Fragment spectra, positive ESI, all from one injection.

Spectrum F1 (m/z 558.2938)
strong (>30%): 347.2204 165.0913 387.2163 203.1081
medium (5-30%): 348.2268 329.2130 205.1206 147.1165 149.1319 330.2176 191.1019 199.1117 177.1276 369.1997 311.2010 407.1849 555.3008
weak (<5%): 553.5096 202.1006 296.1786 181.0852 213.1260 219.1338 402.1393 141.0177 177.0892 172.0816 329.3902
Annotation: Low-mass fragments fit 149.1319 C11H17+, 147.1165 C11H15+. It comes off at 5.6 min.

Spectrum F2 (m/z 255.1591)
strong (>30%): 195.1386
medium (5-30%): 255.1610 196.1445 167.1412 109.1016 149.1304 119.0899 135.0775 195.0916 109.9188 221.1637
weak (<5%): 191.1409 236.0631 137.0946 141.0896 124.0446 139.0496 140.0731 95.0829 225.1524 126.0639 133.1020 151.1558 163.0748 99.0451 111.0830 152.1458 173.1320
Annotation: Ion formula probably C14H23O4+. It comes off at 5.6 min.

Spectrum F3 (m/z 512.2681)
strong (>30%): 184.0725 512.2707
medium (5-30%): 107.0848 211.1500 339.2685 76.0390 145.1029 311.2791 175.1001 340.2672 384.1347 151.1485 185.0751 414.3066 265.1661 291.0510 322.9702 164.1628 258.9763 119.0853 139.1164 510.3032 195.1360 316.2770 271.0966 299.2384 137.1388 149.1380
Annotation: Low-mass fragments fit 119.0853 C9H11+, 107.0848 C8H11+, 76.0390 C2H6NO2+. It comes off at 5.6 min.

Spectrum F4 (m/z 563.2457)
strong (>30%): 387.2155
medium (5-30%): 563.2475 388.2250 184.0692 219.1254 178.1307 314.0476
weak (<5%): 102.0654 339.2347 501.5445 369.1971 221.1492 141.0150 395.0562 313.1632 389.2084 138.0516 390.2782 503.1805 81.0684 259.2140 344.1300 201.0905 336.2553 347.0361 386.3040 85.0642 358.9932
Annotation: Ion formula probably C27H40NaO11+. It comes off at 5.6 min.
Peaks:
141.0150 C4H6NaO4+
313.1632 C16H25O6+
387.2155 C23H31O5+
395.0562 C15H16NaO11+
563.2475 precursor

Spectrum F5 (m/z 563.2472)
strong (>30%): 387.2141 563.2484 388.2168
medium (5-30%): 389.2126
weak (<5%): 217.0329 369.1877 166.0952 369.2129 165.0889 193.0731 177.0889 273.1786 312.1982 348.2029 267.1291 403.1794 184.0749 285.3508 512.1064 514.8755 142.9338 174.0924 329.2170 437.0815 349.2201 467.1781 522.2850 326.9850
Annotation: Ion formula probably C27H40NaO11+. This scan alone may not settle the call. It comes off at 5.6 min.
Peaks:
387.2141 C21H32NaO5+
389.2126 C17H34NaO8+
563.2484 precursor

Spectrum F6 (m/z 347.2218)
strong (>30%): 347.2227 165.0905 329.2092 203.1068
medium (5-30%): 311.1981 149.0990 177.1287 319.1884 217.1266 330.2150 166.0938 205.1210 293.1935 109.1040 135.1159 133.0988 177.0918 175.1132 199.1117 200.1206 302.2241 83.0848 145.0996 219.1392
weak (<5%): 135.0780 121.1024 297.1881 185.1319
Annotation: Likely formula C21H30O4 ([M+H]+, ion C21H31O4+). This scan alone may not settle the call. It comes off at 5.6 min.
Chance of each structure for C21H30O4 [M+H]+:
7'-carboxy-alpha-tocotrienol, CC(=CCCC1(C)CCc2c(C)c(O)c(C)c(C)c2O1)CCC(=O)O: 0.29
CCOC(=O)C(C)=CCCC1(C)CCc2c(C)c(O)c(C)c(C)c2O1: 0.21
CC(=O)Oc1c(C)c(C)c2c(c1C)CCC(C)(CCC1OC1(C)C)O2: 0.08
not listed: 0.42
Peaks:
83.0848 C6H11+
135.1159 C10H15+
165.0905 C10H13O2+
185.1319 C14H17+
199.1117 C14H15O+
203.1068 C13H15O2+
205.1210 C13H17O2+
319.1884 C19H27O4+ (C2H4 lost)
329.2092 C21H29O3+ (H2O lost)
347.2227 precursor

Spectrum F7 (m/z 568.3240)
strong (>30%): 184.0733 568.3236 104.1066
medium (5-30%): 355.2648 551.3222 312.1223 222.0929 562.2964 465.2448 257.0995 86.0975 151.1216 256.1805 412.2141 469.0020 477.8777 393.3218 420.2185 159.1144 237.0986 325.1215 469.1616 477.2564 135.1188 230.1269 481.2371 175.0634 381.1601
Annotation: Ion formula probably C26H51NO10P+. Likely class: Glycerophospholipids. It comes off at 5.7 min.
Peaks:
104.1066 C5H14NO+
237.0986 C12H15NO4+•
256.1805 C18H24O+•
312.1223 C18H18NO4+
393.3218 C24H43NO3+•
568.3236 precursor

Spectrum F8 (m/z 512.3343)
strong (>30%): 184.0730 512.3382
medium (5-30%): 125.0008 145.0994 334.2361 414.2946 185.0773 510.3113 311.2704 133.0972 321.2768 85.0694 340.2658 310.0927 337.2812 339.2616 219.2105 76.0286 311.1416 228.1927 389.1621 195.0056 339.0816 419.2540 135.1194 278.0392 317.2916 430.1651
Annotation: Low-mass fragments fit 133.0972 C5H13N2O2+. It comes off at 5.7 min.

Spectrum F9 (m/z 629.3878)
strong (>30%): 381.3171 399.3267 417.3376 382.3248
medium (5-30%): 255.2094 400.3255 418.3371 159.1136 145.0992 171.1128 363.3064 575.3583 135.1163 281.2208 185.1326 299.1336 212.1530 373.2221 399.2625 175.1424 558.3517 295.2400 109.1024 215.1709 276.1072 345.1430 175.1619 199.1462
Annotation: Ion formula probably C33H57O11+. This scan alone may not settle the call. It comes off at 5.6 min.

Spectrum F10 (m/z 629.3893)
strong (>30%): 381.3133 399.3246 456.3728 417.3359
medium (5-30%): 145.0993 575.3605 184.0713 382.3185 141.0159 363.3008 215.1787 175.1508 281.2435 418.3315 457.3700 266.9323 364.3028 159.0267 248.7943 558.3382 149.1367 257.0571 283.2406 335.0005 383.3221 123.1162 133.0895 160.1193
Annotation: Ion formula probably C33H57O11+. This scan alone may not settle the call. Much of the strong signal is not assigned to this ion. It comes off at 5.7 min.

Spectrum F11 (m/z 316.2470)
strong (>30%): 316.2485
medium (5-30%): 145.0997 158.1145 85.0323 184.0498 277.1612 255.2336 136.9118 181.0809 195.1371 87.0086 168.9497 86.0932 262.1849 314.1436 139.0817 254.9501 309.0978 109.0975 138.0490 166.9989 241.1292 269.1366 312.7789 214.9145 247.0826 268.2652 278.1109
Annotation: Ion formula probably C17H34NO4+. This scan alone may not settle the call. It comes off at 5.6 min.

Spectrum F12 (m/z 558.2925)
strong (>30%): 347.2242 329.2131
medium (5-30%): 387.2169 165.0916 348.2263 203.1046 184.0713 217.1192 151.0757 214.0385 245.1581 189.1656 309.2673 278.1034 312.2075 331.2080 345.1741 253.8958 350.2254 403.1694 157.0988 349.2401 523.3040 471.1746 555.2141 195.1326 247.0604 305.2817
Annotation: Ion formula probably C27H44NO11+. This scan alone may not settle the call. It comes off at 5.6 min.
Peaks:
151.0757 C9H11O2+
247.0604 C13H11O5+
329.2131 C24H27N+•
345.1741 C13H29O10+
347.2242 C24H29NO+•

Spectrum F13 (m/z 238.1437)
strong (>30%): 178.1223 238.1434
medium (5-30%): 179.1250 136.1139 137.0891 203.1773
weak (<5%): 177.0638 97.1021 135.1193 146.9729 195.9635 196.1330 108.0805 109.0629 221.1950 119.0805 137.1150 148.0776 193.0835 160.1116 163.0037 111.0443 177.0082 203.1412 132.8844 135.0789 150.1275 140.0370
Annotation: Likely formula C13H19NO3 ([M+H]+, ion C13H20NO3+). This scan alone may not settle the call. It comes off at 5.6 min.
Peaks:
178.1223 C11H16NO+ (C2H4O2 lost)
238.1434 precursor

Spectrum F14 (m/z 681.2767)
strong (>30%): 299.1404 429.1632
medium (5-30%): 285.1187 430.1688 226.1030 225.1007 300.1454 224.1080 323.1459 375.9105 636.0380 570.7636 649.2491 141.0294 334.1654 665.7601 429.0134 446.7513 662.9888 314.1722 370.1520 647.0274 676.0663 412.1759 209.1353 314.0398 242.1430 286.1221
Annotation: Losses from the precursor: CH4O to 649.2491. Low-mass fragments fit 141.0294 C5H5N2O3+. It comes off at 5.6 min.

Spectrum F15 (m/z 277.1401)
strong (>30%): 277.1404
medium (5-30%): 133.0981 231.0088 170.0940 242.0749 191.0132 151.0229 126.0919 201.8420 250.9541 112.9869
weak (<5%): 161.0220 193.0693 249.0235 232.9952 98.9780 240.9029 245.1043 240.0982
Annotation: The ion is C14H22NaO4+. Another ion of the same compound would help confirm this. It comes off at 5.6 min.

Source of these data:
Species: Homo sapiens
MS platform: maXis 4G
Preparation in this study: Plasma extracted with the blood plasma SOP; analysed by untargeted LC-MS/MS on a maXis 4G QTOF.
Clinical group: healthy
Material: blood plasma
Study: Nobel twin study blood plasma
Repository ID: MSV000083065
